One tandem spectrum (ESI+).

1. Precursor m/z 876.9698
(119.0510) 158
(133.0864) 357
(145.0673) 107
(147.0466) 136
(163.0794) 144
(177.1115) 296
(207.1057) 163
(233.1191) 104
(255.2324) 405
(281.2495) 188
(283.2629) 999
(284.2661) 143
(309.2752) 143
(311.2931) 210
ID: No formula scored well. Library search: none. RT 9.5 min.

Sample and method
Organism or sample type: Homo sapiens
Acquired on: maXis
Preparation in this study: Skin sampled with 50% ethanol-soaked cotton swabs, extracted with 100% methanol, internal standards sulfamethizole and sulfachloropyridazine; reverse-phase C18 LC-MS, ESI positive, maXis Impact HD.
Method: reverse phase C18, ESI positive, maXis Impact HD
Material: face skin swab
Clinical group: transplant recipients, chronic illness
Treatment: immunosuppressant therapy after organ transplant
Side: Right
Time: lab visit
Extract: methanol 100%
Project: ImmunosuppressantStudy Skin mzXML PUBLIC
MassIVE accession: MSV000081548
